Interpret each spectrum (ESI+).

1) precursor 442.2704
70.0659 10 C4H8N+
71.0721 2
86.0960 11 C5H12N+
133.0617 6 C4H9N2O3+
147.0823 4 C10H11O+
173.1311 3
184.1104 2
185.1641 12 C10H21N2O+
197.1331 2
213.0884 20
214.0899 2
227.1021 2
230.1135 100 C9H16N3O4+
231.1161 11
232.1184 2
233.0680 1
244.1301 18 C10H18N3O4+
329.1780 2
Call: C20H36N5O6+; most likely C20H35N5O6 as [M+H]+. No structure assigned. Elutes at 1.7 min.
Possible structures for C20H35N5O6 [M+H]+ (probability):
  CCC(C)C(N)C(=O)NC(C(=O)N1CCCC1C(=O)NC(CC(N)=O)C(=O)O)C(C)C (in silico) 0.06
  CC(C)CC(N)C(=O)NC(C(=O)N1CCCC1C(=O)NC(CC(N)=O)C(=O)O)C(C)C (in silico) 0.04
  none of these 0.90

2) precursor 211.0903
70.0602 2
98.0581 2
110.0621 2
114.0904 2
117.0574 2
128.0481 2
140.0520 2
144.0631 2
167.0623 4
168.0683 100
169.0726 13
181.0677 3
182.0861 4
183.0907 24 C12H11N2+ loss of CO
183.1878 2
184.0904 4
196.0630 55
197.0631 16
Call: Likely Pyocyanin, C[n+]1c2ccccc2nc2c([O-])cccc21 (C13H10N2O, [M+H]+). Elutes at 1.7 min.
Possible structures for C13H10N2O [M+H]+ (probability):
  Pyocyanin, C[n+]1c2ccccc2nc2c([O-])cccc21 0.89
  none of these 0.11

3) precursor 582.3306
129.1009 77
180.0764 20 C8H10N3O2+
215.1414 100
222.1181 11 C6H16N5O4+
225.1121 20
228.0997 8
240.1345 20 C11H18N3O3+
252.0825 7
274.0995 9
279.7318 8
290.0707 11
343.2304 11
351.1731 19 C14H27N2O8+
368.1903 9
429.6562 8
465.2565 9
536.7788 7
582.3238 17 C26H44N7O8+ (precursor)
Call: C26H44N7O8+; most likely C26H43N7O8 as [M+H]+. No structure assigned. This scan alone may not settle the call. Elutes at 1.8 min.
Possible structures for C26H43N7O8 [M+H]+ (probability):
  CC(C)C(NC(=O)C1CCCN1C(=O)C(CCCCN)NC(=O)C(CCC(N)=O)NC(=O)C1CCC(=O)N1)C(=O)O (in silico) 0.14
  none of these 0.86

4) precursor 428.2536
63.9881 8
130.0537 8
136.0721 7 C3H10N3O3+
139.0505 8 C6H7N2O2+
147.0719 20
157.1298 22
197.1278 7 C10H17N2O2+
198.1315 8
201.1447 8
212.1019 8 C9H14N3O3+
215.1374 14
217.1219 12 C14H17O2+
219.1496 9 C13H19N2O+
227.1067 17 C15H15O2+
244.1278 100
245.1343 12
267.2725 7
270.1144 9 C16H16NO3+
Call: C19H34N5O6+; most likely C19H33N5O6 as [M+H]+. No structure assigned. This scan alone may not settle the call. Elutes at 1.8 min.
Possible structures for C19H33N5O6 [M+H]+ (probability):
  CCC(C)C(NC(=O)C(C)N)C(=O)N1CCCC1C(=O)NC(CCC(N)=O)C(=O)O (in silico) 0.11
  CC(C)CC(NC(=O)C(C)N)C(=O)N1CCCC1C(=O)NC(CCC(N)=O)C(=O)O (in silico) 0.07
  none of these 0.82

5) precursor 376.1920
70.0628 15
116.0664 12
136.0780 66 C5H14NOS+
138.1050 12
153.1011 18 C8H13N2O+
155.0798 39 C7H11N2O2+
170.1080 12
173.0888 15
195.0654 13 C10H11O4+
229.1552 38 C11H21N2O3+
233.1299 48
239.1413 34
240.1371 14
255.0971 12 C11H15N2O5+
263.1515 12
267.1324 20 C13H19N2O4+
294.1953 13
312.1896 100 C15H26N3O4+ loss of CH4OS
Call: Tentative composition C16H30N3O5S+. The call may need more than this one scan. Elutes at 1.9 min.

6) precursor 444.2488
86.0986 8
134.0678 8
147.0738 21
173.1263 22
213.0920 15 C14H13O2+
227.1029 10 C10H15N2O4+
230.1146 44 C9H16N3O4+
231.1027 14 C14H15O3+
232.0932 12 C8H14N3O5+
235.0937 8
243.0984 9 C10H15N2O5+
244.1316 100
245.1231 18 C9H17N4O4+
246.1329 13 C11H20NO5+
261.1188 10 C9H17N4O5+
270.1148 9 C16H16NO3+
288.1993 8
344.1776 12 C15H26N3O6+
Call: C19H34N5O7+; most likely C19H33N5O7 as [M+H]+. No structure assigned. This scan alone may not settle the call. Elutes at 1.9 min.
Possible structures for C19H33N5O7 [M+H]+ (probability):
  CC(C)C(NC(=O)C(N)C(C)O)C(=O)N1CCCC1C(=O)NC(CCC(N)=O)C(=O)O (in silico) 0.06
  CCC(C)C(NC(=O)C(N)CO)C(=O)N1CCCC1C(=O)NC(CCC(N)=O)C(=O)O (in silico) 0.04
  none of these 0.90

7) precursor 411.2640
70.0650 7 C4H8N+
72.0815 6 C4H10N+
116.0696 9 C5H10NO2+
129.1034 2
130.0578 1
171.1492 15 C9H19N2O+
172.1542 1
197.1236 2
198.1225 1
199.1372 4
213.0375 2
213.1227 100 C10H17N2O3+
214.1232 11
215.1339 4
244.1290 4
295.0972 1
298.1751 2
312.1945 2
Call: [M+H]+ of C20H34N4O5; probably CC(C)C(N)C(=O)NC(C(=O)N1CCCC1C(=O)N1CCCC1C(=O)O)C(C)C or a near isomer. Elutes at 2.0 min.
Possible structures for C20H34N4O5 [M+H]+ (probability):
  CC(C)C(N)C(=O)NC(C(=O)N1CCCC1C(=O)N1CCCC1C(=O)O)C(C)C 0.75
  none of these 0.25

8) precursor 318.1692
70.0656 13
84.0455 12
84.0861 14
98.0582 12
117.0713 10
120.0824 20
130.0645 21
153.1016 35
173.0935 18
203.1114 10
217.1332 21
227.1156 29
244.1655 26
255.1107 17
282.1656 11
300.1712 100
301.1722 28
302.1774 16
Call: Tentative composition C18H24NO4+. This scan alone may not settle the call. Much of the strong signal is not assigned to this ion. Elutes at 2.0 min.

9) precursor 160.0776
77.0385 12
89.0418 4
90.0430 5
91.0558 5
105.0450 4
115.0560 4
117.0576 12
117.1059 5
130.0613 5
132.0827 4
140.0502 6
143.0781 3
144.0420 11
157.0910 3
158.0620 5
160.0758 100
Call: C10H10NO+; most likely C10H9NO as [M+H]+. No structure assigned. Elutes at 2.0 min.

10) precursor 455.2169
70.0671 9
102.0564 9 C4H8NO2+
115.0867 6 C5H11N2O+
130.0757 7
168.0859 5 C5H14NO5+
183.1518 6
185.1326 5 C14H17+
195.0844 5
197.1301 8
211.1379 5 C6H19N4O4+
215.1391 100 C10H19N2O3+
216.1444 16
226.1152 12
229.1464 6 C13H17N4+
245.1183 8 C15H17O3+
247.2786 6
254.1008 5
320.1230 9 C15H18N3O5+
Call: C20H31N4O8+; most likely C20H30N4O8 as [M+H]+. No structure assigned. This scan alone may not settle the call. Elutes at 2.0 min.
Possible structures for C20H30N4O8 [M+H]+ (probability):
  CC(C)C(NC(=O)C1CCCN1C(=O)C(CCC(=O)O)NC(=O)C1CCC(=O)N1)C(=O)O (in silico) 0.13
  none of these 0.87

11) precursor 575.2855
120.0805 16 C8H10N+
147.0777 16 C5H11N2O3+
184.1190 13 C7H14N5O+
185.0889 14
215.1381 32 C10H19N2O3+
217.1301 84 C8H17N4O3+
226.1186 25 C10H16N3O3+
230.1159 61
231.1180 31
243.1334 17
244.1250 19 C5H18N5O6+
245.1275 74 C14H17N2O2+
251.1422 13 C18H19O+
313.1472 18
331.1585 43
332.1573 19
428.2094 100
429.2146 25
Call: [M+H]+ of C27H38N6O8; probably NC(=O)CCC(NC(=O)C1CCCN1C(=O)C1CCCN1C(=O)C(N)Cc1ccccc1)C(=O)NC(CO)C(=O)O or a near isomer. This scan alone may not settle the call. Elutes at 2.1 min.
Possible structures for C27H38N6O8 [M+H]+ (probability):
  NC(=O)CCC(NC(=O)C1CCCN1C(=O)C1CCCN1C(=O)C(N)Cc1ccccc1)C(=O)NC(CO)C(=O)O 0.72
  none of these 0.28

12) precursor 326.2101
70.0666 40 C4H8N+
86.0950 15 C5H12N+
116.0721 26 C5H10NO2+
121.0283 9 C7H5O2+
146.0266 9
165.1404 11 C10H17N2+
172.0441 9
183.1484 32 C10H19N2O+
190.0359 15
208.1072 31 C10H14N3O2+
211.1471 15
213.1206 34
215.1390 34 C10H19N2O3+
229.1551 100 C11H21N2O3+ loss of C5H7NO
248.0810 9
276.1779 9
277.1621 10
322.1740 21
Call: Tentative composition C16H28N3O4+. Elutes at 2.1 min.
Possible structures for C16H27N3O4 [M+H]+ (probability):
  Ile-Pro-Pro, CCC(C)C(N)C(=O)N1CCCC1C(=O)N1CCCC1C(=O)O 0.22
  Pro-Ile-Pro, CCC(C)C(NC(=O)C1CCCN1)C(=O)N1CCCC1C(=O)O 0.07
  Leu-Pro-Pro, CC(C)CC(N)C(=O)N1CCCC1C(=O)N1CCCC1C(=O)O 0.07
  Pro-Leu-Pro, CC(C)CC(NC(=O)C1CCCN1)C(=O)N1CCCC1C(=O)O 0.06
  Pro-Pro-Ile, CCC(C)C(NC(=O)C1CCCN1C(=O)C1CCCN1)C(=O)O 0.04
  none of these 0.54

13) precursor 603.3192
136.0733 10
147.0776 11 C5H11N2O3+
169.1332 11 C9H17N2O+
197.1315 28 C15H17+
198.1279 4 C14H16N+
227.1031 4
233.1273 11 C13H17N2O2+
244.1299 100 C10H18N3O4+
245.1330 15
261.1227 11 C14H17N2O3+
314.1787 5
326.1700 7
327.1698 4
360.1895 7
407.1943 6
489.2293 5
504.2374 4 C25H34N3O8+ loss of C4H9N3
603.3116 10 C29H43N6O8+ (precursor)
Call: [M+H]+ of C29H42N6O8; probably CC(C)C(N)C(=O)N1CCCC1C(=O)NC(Cc1ccc(O)cc1)C(=O)N1CCCC1C(=O)NC(CCC(N)=O)C(=O)O or a near isomer. This scan alone may not settle the call. Elutes at 2.1 min.
Possible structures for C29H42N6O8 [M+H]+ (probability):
  CC(C)C(N)C(=O)N1CCCC1C(=O)NC(Cc1ccc(O)cc1)C(=O)N1CCCC1C(=O)NC(CCC(N)=O)C(=O)O 0.72
  none of these 0.28

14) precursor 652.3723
181.1033 8
198.1173 4
208.1061 14
209.0936 6
211.1442 10 C11H19N2O2+
217.1175 30
218.1261 5
226.1176 7 C10H16N3O3+
276.1657 5 C10H22N5O4+
314.1711 100
315.1747 19
322.1767 15
339.2077 12
340.2083 5
427.2611 7
437.2474 4
634.3549 10 C30H48N7O8+ loss of H2O
635.3396 4 C30H47N6O9+ loss of NH3
Call: C30H50N7O9+; most likely C30H49N7O9 as [M+H]+. No structure assigned. This scan alone may not settle the call. Elutes at 2.1 min.
Possible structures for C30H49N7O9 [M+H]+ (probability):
  CC(C)CC(NC(=O)C1CCCN1C(=O)C(N)CCC(N)=O)C(=O)N1CCCC1C(=O)N1CCCC1C(=O)NC(C(=O)O)C(C)O (in silico) 0.11
  none of these 0.89

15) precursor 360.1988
84.0496 12
104.0483 8 C7H6N+
120.0765 8 C3H10N3O2+
136.0278 8
155.0761 9
158.1151 8
173.1142 9
183.1389 13 C11H19O2+
185.1094 9
195.1425 9
197.1243 9
199.0711 8 C8H11N2O4+
209.0959 9 C7H17N2O3S+
217.1421 9 C11H21O4+
223.0453 10
229.1550 100 C11H21N2O3+
263.1356 23
312.2007 16
Call: Tentative composition C16H30N3O4S+. This scan alone may not settle the call. Elutes at 2.1 min.
Possible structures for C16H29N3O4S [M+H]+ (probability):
  Met-Pro-Ile, CCC(C)C(NC(=O)C1CCCN1C(=O)C(N)CCSC)C(=O)O 0.24
  Met-Pro-Leu, CSCCC(N)C(=O)N1CCCC1C(=O)NC(CC(C)C)C(=O)O 0.07
  none of these 0.69

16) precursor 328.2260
70.0651 18 C4H8N+
84.0415 5
86.0944 10
116.0715 9 C5H10NO2+
169.1308 9
183.1491 14 C10H19N2O+
191.0683 4
208.1051 5
211.1401 4
213.1200 9
215.1392 100 C10H19N2O3+
216.1404 16
218.1227 4
220.1230 6
229.1542 39 C11H21N2O3+ loss of C5H9NO
230.1595 9
251.0921 4
322.1746 5
Call: Tentative composition C16H30N3O4+. This scan alone may not settle the call. Elutes at 2.2 min.
Possible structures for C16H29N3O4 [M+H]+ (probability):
  CCC(C)C(NC(=O)C1CCCN1C(=O)C(N)C(C)C)C(=O)O 0.14
  Diprotin B, CC(C)CC(NC(=O)C1CCCN1C(=O)C(N)C(C)C)C(=O)O 0.14
  Ile-Pro-Val, CCC(C)C(N)C(=O)N1CCCC1C(=O)NC(C(=O)O)C(C)C 0.06
  none of these 0.66

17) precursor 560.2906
120.0836 11
141.1026 5 C7H13N2O+
203.1054 17 C13H15O2+
214.0935 6
215.1394 8 C10H19N2O3+
217.1191 100 C9H17N2O4+
218.1170 9 C13H16NO2+
227.1079 7 C15H15O2+
229.1555 7 C11H21N2O3+
231.0989 27
244.1317 12
245.1153 48
246.1174 10
259.1010 6
264.1455 11
290.1688 6 C12H24N3O5+
298.1489 7
350.1873 9 C21H24N3O2+
Call: C24H42N5O10+; most likely C24H41N5O10 as [M+H]+. No structure assigned. This scan alone may not settle the call. Elutes at 2.2 min.
Possible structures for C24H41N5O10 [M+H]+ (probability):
  CCC(C)C(NC(=O)C(CCC(=O)O)NC(=O)C(N)C(C)O)C(=O)N1CCCC1C(=O)NC(C(=O)O)C(C)O (in silico) 0.10
  CC(C)CC(NC(=O)C(CCC(=O)O)NC(=O)C(N)C(C)O)C(=O)N1CCCC1C(=O)NC(C(=O)O)C(C)O (in silico) 0.06
  none of these 0.84

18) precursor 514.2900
70.0656 18 C4H8N+
155.0824 100 C7H11N2O2+
159.0784 33
169.1382 22
197.1262 55
213.1246 16 C10H17N2O3+
217.1199 17
229.1536 99 C11H21N2O3+
243.1338 38 C11H19N2O4+
244.1313 24
256.1288 22 C11H18N3O4+
261.1441 20 C11H21N2O5+
284.1257 70 C12H18N3O5+
285.1246 21
300.1558 17 C13H22N3O5+
318.1595 23 C8H24N5O8+
415.2147 78 C18H31N4O7+ loss of C5H9NO
416.2305 24
Call: C23H40N5O8+; most likely C23H39N5O8 as [M+H]+. No structure assigned. This scan alone may not settle the call. Elutes at 2.2 min.

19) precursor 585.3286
70.0656 17 C4H8N+
115.0879 23 C5H11N2O+
183.1488 30 C10H19N2O+
198.1231 38 C9H16N3O2+
209.0948 17 C15H13O+
211.1442 37 C11H19N2O2+
226.1193 100 C10H16N3O3+
229.1245 21
230.1168 31 C14H16NO2+
258.1082 26 C10H16N3O5+
355.1609 87
357.1772 31 C15H25N4O6+
358.1709 18 C14H24N5O6+
455.2087 17 C20H31N4O8+
468.2358 21 C22H34N3O8+
472.2393 84
473.2407 36
585.3221 26 C26H45N6O9+ (precursor)
Call: C26H45N6O9+; most likely C26H44N6O9 as [M+H]+. No structure assigned. This scan alone may not settle the call. Elutes at 2.2 min.

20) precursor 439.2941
70.0659 24 C4H8N+
86.0954 17 C5H12N+
116.0709 25 C5H10NO2+
141.1405 10 C8H17N2+
147.1165 9 C11H15+
183.1508 100 C10H19N2O+
193.1089 8
211.1442 60 C11H19N2O2+
212.1536 12
213.1285 27 C15H17O+
218.1133 11 C8H16N3O4+
225.1924 8
229.1547 97 C11H21N2O3+
323.1227 8
324.2226 8
326.2075 89
327.2096 16
362.6539 8
Call: C22H39N4O5+; most likely C22H38N4O5 as [M+H]+. No structure assigned. Class: Polypeptides. This scan alone may not settle the call. Elutes at 2.2 min.
Possible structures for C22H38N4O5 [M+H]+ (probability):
  CCC(C)C(N)C(=O)N1CCCC1C(=O)NC(CC(C)C)C(=O)N1CCCC1C(=O)O (in silico) 0.06
  CC(C)CC(N)C(=O)N1CCCC1C(=O)NC(CC(C)C)C(=O)N1CCCC1C(=O)O (in silico) 0.06
  CCC(C)C(NC(=O)C1CCCN1C(=O)C(N)CC(C)C)C(=O)N1CCCC1C(=O)O (in silico) 0.04
  none of these 0.84

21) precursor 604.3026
72.0806 16 C4H10N+
136.0763 39 C8H10NO+
169.1331 58 C9H17N2O+
197.1282 60 C10H17N2O2+
199.1073 16 C9H15N2O3+
227.1042 59
229.1065 17
230.1086 22
233.1277 45 C13H17N2O2+
244.1276 47
245.1115 28
261.1237 71 C14H17N2O3+
326.1721 100
327.1782 18
360.1980 32
441.2375 24
489.2332 68 C24H33N4O7+
490.2397 19
Call: Tentatively beta-casochemotide-1, CC(C)C(NC(=O)C1CCCN1C(=O)C(N)Cc1ccc(O)cc1)C(=O)NC(CCC(=O)O)C(=O)N1CCCC1C(=O)O or a related isomer (C29H41N5O9, [M+H]+). This scan alone may not settle the call. Elutes at 2.3 min.
Possible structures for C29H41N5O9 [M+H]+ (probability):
  beta-casochemotide-1, CC(C)C(NC(=O)C1CCCN1C(=O)C(N)Cc1ccc(O)cc1)C(=O)NC(CCC(=O)O)C(=O)N1CCCC1C(=O)O 0.37
  none of these 0.63

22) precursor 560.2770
120.0810 4 C8H10N+
141.1024 22 C7H13N2O+
142.1044 2
169.0974 29 C8H13N2O2+
170.0985 5
217.1287 8 C8H17N4O3+
245.1148 100
246.1156 9
263.1407 2
288.1708 3
298.1518 4
316.1643 10
317.1617 4
360.1915 5
392.1769 7
393.1924 3
413.2069 6
489.2357 4
Call: [M+H]+ of C27H37N5O8; probably CC(N)C(=O)N1CCCC1C(=O)NC(Cc1ccccc1)C(=O)N1CCCC1C(=O)NC(CCC(=O)O)C(=O)O or a near isomer. Class: Polypeptides. Elutes at 2.3 min.
Possible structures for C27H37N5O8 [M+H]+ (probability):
  CC(N)C(=O)N1CCCC1C(=O)NC(Cc1ccccc1)C(=O)N1CCCC1C(=O)NC(CCC(=O)O)C(=O)O 0.76
  none of these 0.24

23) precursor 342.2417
70.0668 26 C4H8N+
86.0954 13 C5H12N+
110.0689 5
116.0322 4
144.1111 4
167.1585 4
168.1602 4
183.1479 13 C10H19N2O+
209.0867 4
224.0746 4
227.1095 6
229.1554 100 C11H21N2O3+
230.1532 10 C15H20NO+
231.1522 6
238.0348 4
241.0932 7
255.1484 4
298.1381 4
Call: Tentatively diprotin A, CCC(C)C(N)C(=O)N1CCCC1C(=O)NC(C(=O)O)C(C)CC or a related isomer (C17H31N3O4, [M+H]+). This scan alone may not settle the call. Elutes at 2.3 min.
Possible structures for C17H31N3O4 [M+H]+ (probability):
  diprotin A, CCC(C)C(N)C(=O)N1CCCC1C(=O)NC(C(=O)O)C(C)CC 0.26
  Ile-Pro-Leu, CCC(C)C(N)C(=O)N1CCCC1C(=O)NC(CC(C)C)C(=O)O 0.05
  none of these 0.69

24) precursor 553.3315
167.0812 9 C8H11N2O2+
183.1505 26 C10H19N2O+
184.1097 6
195.0754 7 C9H11N2O3+
196.0607 5
197.1219 8
211.1447 28 C11H19N2O2+
212.1045 32
229.1539 100 C11H21N2O3+
230.1143 55 C9H16N3O4+
244.1297 54 C10H18N3O4+
245.1195 7
267.1334 20
309.1412 14
325.1846 19
326.1951 10
343.1990 10
440.2518 17
Call: C26H45N6O7+; most likely C26H44N6O7 as [M+H]+. No structure assigned. This scan alone may not settle the call. Elutes at 2.4 min.
Possible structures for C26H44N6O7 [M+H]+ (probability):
  CC(C)CC(N)C(=O)N1CCCC1C(=O)NC(C(=O)N1CCCC1C(=O)NC(CCC(N)=O)C(=O)O)C(C)C 0.27
  CCC(C)C(N)C(=O)N1CCCC1C(=O)NC(C(=O)N1CCCC1C(=O)NC(CCC(N)=O)C(=O)O)C(C)C (in silico) 0.06
  none of these 0.67

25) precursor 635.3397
70.0655 25 C4H8N+
211.1470 18 C16H19+
217.1202 73
229.1516 34
230.1164 12 C14H16NO2+
233.1250 8 C8H17N4O4+
245.1242 13 C9H17N4O4+
259.0759 15
263.1414 17
268.1663 8
296.1599 24 C14H22N3O4+
314.1704 100
315.1580 18
341.1772 16
360.1849 11
391.2260 12
419.2297 8
420.2353 10
Call: Tentative composition C30H47N6O9+. This scan alone may not settle the call. Elutes at 2.4 min.

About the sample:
Organism: Pseudomonas aeruginosa
Instrument: microTOF LC
Extract: ethyl acetate/methanol
Genotype: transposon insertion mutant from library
Strain: PA14
Study: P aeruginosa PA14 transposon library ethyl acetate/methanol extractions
